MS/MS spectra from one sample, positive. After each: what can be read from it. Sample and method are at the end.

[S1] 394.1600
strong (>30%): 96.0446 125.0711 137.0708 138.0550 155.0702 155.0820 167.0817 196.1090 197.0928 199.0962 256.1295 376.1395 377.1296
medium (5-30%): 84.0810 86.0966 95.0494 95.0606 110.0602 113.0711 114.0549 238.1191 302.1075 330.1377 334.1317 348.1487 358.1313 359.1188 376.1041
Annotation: Low-mass fragments fit 167.0817 C8H11N2O2+, 155.0820 C7H11N2O2+, 137.0708 C7H9N2O+, 125.0711 C6H9N2O+, 96.0446 C5H6NO+. Ranked ion formulas (unconfirmed): C18H24N3O7+ 0.36. Eluted at 3.3 min.

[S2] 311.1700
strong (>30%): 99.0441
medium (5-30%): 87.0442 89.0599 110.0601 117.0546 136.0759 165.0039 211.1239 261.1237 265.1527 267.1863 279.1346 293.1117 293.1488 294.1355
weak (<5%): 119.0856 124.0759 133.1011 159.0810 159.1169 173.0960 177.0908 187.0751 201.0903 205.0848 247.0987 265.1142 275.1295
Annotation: Low-mass fragments fit 136.0759 C8H10NO+, 117.0546 C5H9O3+, 110.0601 C6H8NO+, 99.0441 C5H7O2+, 89.0599 C4H9O2+. Ranked ion formulas (unconfirmed): C13H27O8+ 0.10. Eluted at 3.4 min.

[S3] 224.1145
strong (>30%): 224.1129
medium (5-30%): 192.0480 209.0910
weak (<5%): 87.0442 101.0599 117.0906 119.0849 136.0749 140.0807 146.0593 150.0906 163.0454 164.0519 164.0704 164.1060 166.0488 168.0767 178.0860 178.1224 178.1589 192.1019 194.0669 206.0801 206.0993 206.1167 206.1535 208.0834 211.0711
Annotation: Main product ions: 208.0834 C8H10N5O2+, 194.0669 C7H8N5O2+, 168.0767 C7H10N3O2+, 101.0599 C5H9O2+, 87.0442 C4H7O2+. Likely formula C9H13N5O2 ([M+H]+, ion C9H14N5O2+). Estimated probability 0.75. Eluted at 3.4 min.

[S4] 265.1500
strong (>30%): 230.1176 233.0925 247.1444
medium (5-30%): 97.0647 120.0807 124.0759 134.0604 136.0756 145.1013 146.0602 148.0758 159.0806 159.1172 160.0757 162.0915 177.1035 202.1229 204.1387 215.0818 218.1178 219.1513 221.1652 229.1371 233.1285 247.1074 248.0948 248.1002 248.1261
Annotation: Low-mass fragments fit 120.0807 C8H10N+. Eluted at 3.4 min.

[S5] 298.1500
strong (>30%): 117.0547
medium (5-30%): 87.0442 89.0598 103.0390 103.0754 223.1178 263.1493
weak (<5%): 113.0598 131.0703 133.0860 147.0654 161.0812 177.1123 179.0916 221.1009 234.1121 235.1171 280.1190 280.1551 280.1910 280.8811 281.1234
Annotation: Main product ions: 223.1178 C9H19O6+, 117.0547 C5H9O3+, 103.0754 C5H11O2+, 103.0390 C4H7O3+, 89.0598 C4H9O2+, 87.0442 C4H7O2+. Tentatively COC(=O)COCCOCCOCCOCC(=O)O (C11H20O8, [M+NH4]+). Estimated probability 0.57. Eluted at 3.4 min.
Chance of each structure for C11H20O8 [M+NH4]+: COC(=O)COCCOCCOCCOCC(=O)O, p=0.57; none of these, p=0.43

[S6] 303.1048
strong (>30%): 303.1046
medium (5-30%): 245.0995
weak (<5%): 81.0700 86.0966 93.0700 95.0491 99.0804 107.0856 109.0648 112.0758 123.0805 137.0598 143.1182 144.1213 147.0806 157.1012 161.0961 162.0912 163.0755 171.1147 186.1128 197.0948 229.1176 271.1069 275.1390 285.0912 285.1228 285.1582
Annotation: Low-mass fragments fit 123.0805 C8H11O+, 112.0758 C6H10NO+, 109.0648 C7H9O+, 86.0966 C5H12N+, 81.0700 C6H9+. Eluted at 3.4 min.

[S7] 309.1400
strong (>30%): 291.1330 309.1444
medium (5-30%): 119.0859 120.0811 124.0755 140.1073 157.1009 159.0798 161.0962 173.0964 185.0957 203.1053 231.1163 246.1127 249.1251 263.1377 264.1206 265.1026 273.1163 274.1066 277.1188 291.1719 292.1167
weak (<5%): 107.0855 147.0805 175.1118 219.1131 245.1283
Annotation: Likely calcium adduct ion: CaC10H27N3O3S+. Estimated probability 0.53. Eluted at 3.4 min.

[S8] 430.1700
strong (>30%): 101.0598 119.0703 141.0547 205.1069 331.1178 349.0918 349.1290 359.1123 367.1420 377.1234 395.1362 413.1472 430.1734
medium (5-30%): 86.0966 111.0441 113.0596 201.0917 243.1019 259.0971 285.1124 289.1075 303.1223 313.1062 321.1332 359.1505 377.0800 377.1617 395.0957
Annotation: The ion is C19H28NO10+. Estimated probability 1.00. Eluted at 3.4 min.

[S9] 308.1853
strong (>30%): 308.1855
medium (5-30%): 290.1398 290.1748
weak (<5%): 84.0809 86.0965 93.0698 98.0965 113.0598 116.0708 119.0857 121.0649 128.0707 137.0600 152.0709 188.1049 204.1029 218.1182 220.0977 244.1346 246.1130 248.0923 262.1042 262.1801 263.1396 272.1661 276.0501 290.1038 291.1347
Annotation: Neutral losses: H2O to 290.1748, CH2O2 to 262.1801. Main product ions: 290.1748 C17H24NO3+, 262.1801 C16H24NO2+, 137.0600 C8H9O2+, 116.0708 C5H10NO2+. Tentative composition C17H26NO4+. Estimated probability 0.54. Eluted at 3.5 min.

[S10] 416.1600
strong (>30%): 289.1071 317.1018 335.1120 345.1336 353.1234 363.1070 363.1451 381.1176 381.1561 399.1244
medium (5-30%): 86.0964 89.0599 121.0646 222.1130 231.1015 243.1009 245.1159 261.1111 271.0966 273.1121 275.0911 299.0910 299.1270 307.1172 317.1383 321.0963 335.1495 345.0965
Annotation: Low-mass fragments fit 121.0646 C8H9O+, 89.0599 C4H9O2+, 86.0964 C5H12N+. Eluted at 3.5 min.

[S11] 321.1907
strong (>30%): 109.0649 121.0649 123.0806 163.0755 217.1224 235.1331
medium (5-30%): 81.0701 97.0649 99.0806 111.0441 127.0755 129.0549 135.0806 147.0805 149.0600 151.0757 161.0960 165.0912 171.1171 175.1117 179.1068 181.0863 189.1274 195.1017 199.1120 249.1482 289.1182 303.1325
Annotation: Low-mass fragments fit 127.0755 C7H11O2+, 121.0649 C8H9O+, 111.0441 C6H7O2+, 109.0649 C7H9O+, 99.0806 C6H11O+. Ranked ion formulas (unconfirmed): C15H29O7+ 0.66. If right, neutral C15H28O7, [M+H]+. Eluted at 3.5 min.

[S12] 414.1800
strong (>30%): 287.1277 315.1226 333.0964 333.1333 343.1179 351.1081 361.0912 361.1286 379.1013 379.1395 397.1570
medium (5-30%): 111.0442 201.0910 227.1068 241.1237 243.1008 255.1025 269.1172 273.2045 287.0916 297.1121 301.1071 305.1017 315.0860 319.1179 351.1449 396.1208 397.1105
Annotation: Reads as metal adduct ion. Estimated probability 0.75. Eluted at 3.5 min.

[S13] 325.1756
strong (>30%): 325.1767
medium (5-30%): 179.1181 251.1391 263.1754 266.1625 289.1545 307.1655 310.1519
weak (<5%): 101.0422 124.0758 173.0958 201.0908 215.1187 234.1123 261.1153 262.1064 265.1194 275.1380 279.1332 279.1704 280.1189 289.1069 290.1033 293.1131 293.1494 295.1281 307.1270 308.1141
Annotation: Neutral losses: H2O to 307.1655, 2 H2O to 289.1545, C2H6O to 279.1332, C6H10O4 to 179.1181. Tentative composition C16H25N2O5+. This scan alone may not settle the call. Estimated probability 0.89. Eluted at 3.5 min.

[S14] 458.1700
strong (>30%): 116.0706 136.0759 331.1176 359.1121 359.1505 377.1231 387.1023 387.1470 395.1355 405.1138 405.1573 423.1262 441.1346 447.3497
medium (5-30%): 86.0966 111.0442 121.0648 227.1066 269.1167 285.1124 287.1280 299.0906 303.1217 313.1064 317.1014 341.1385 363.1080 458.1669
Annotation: Low-mass fragments fit 136.0759 C8H10NO+, 121.0648 C8H9O+, 116.0706 C5H10NO2+, 111.0442 C6H7O2+, 86.0966 C5H12N+. Eluted at 3.5 min.

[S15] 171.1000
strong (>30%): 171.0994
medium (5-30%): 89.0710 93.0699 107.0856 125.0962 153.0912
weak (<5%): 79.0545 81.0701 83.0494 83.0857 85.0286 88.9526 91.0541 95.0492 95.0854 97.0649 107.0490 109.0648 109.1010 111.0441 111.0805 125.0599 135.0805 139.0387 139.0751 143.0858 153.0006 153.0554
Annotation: Low-mass fragments fit 153.0912 C9H13O2+, 125.0962 C8H13O+, 111.0441 C6H7O2+, 107.0856 C8H11+, 93.0699 C7H9+. Eluted at 3.6 min.

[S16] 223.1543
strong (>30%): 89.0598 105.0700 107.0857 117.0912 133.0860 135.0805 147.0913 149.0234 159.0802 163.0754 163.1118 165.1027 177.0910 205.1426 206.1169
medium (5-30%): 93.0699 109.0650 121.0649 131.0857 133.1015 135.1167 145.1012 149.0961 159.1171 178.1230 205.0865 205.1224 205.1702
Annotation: Neutral losses: H2O to 205.1426. Low-mass fragments fit 165.1027 C9H13N2O+, 133.0860 C6H13O3+, 117.0912 C6H13O2+, 89.0598 C4H9O2+. Eluted at 3.6 min.

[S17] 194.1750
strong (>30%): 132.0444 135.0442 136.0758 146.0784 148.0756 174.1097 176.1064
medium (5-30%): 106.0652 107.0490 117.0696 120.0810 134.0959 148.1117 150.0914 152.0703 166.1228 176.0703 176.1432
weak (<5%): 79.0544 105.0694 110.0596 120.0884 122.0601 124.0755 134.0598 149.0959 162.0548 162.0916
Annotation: Not annotated. Eluted at 3.6 min.

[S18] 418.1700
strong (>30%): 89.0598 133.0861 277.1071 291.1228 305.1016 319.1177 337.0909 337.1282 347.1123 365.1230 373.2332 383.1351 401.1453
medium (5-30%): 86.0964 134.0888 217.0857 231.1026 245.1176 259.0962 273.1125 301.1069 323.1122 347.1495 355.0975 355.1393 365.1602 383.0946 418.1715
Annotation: The ion is C18H28NO10+. Estimated probability 0.99. Eluted at 3.6 min.

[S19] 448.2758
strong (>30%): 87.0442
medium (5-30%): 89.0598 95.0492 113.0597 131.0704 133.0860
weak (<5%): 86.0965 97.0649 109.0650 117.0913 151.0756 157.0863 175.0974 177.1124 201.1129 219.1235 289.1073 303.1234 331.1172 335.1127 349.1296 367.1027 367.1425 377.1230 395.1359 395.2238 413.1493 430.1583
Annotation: Tentative composition C18H42NO11+. Estimated probability 0.66. Eluted at 3.6 min.

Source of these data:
Source given for the study: environmental samples
MS platform: Q Exactive
Study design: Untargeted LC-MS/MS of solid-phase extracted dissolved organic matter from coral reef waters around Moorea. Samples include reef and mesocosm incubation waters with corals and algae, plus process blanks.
Setting: coral reef, Moorea
Material: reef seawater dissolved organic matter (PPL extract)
Extract: solid-phase extraction (PPL)
Data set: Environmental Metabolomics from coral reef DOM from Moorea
